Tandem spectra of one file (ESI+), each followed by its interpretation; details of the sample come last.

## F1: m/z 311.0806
311.0803 <100> <C12H15N4O4S+ precursor>; 245.1028 <8> <C12H13N4O2+ (H2O2S lost)>; 230.0834 <4>; 218.0244 <4>; 173.0570 <9>; 156.0765 <33> <C6H10N3O2+ (C6H5NO2S lost)>; 156.0113 <19> <C6H6NO2S+ (C6H9N3O2 lost)>; 155.0668 <6>; 154.0633 <12> <C8H10O3+•>; 108.0458 <17>
Annotation?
[M+H]+ of C12H14N4O4S, probably Sulfadimethoxine, COc1cc(NS(=O)(=O)c2ccc(N)cc2)nc(OC)n1. Likely class: Benzene and substituted derivatives. Confidence 0.77. RT 5.1 min.
Ranked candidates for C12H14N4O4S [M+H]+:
  77% Sulfadimethoxine, COc1cc(NS(=O)(=O)c2ccc(N)cc2)nc(OC)n1
  9% sulphamoprine, COc1cc(OC)nc(NS(=O)(=O)c2ccc(N)cc2)n1
  5% Sulfadoxine, COc1ncnc(NS(=O)(=O)c2ccc(N)cc2)c1OC
  9% none of these

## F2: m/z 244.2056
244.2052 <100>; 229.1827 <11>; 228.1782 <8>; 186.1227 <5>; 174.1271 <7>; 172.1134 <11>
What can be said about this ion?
Ion formula probably C17H26N+. RT 5.7 min.

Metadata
Mass spectrometer: maXis
Study design: Breath condensate from young children with cystic fibrosis was profiled by untargeted mass spectrometry.
Sample: run type: blank; method: maXis QTOF mass spectrometer
Dataset: Cystic Fibrosis Breath Condensate
Tags: Breath condensate, cystic fibrosis
